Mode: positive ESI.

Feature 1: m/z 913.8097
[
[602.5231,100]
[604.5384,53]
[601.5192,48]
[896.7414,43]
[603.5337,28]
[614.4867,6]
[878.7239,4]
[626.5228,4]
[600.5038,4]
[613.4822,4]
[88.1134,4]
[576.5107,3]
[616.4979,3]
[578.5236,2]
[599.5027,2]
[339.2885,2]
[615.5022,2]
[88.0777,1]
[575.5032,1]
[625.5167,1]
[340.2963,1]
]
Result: Tentative composition C58H106NO6+. The selected precursor is its M+1 isotope peak. tR 585 s.

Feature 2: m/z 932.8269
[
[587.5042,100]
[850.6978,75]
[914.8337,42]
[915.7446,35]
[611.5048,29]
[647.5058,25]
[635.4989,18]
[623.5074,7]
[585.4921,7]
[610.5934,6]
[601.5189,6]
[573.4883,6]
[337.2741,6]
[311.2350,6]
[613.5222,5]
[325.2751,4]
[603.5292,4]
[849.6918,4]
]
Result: Tentative composition C58H110NO7+. This ion alone may not settle the call. tR 595 s.

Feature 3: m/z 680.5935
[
[369.3521,100] [C27H45+]
[663.4555,32]
[663.5739,19] [C45H75O3+ (NH3 lost)]
[607.3931,10]
[295.2309,6]
[495.2663,6]
[680.5895,4]
[551.3178,4]
[368.1792,3]
[147.1144,2]
[215.1808,2]
[161.1304,2]
[219.2109,2]
[287.2746,2]
[277.2217,2]
[551.3359,2]
[135.1159,2]
[663.6189,2]
[257.2283,2]
[189.1646,1]
[439.2122,1]
[259.2473,1]
]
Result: [M+NH4]+ of C45H74O3; a weak lead is CCCc1oc(CCCCCCCCC(=O)OC2CCC3(C)C(=CCC4C3CCC3(C)C(C(C)CCCC(C)C)CCC43)C2)c(C)c1C or something close to it. Class: Steroids and steroid derivatives. tR 596 s.
Candidates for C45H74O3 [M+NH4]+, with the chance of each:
CCCCCc1oc(CCCCCCC(=O)OC2CCC3(C)C(=CCC4C3CCC3(C)C(C(C)CCCC(C)C)CCC43)C2)c(C)c1C 0.14
CCCc1oc(CCCCCCCCC(=O)OC2CCC3(C)C(=CCC4C3CCC3(C)C(C(C)CCCC(C)C)CCC43)C2)c(C)c1C 0.10
other 0.76

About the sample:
Sample metadata: run type: pooled QC; method: reversed-phase LC-MS, positive mode, QTOF
Title: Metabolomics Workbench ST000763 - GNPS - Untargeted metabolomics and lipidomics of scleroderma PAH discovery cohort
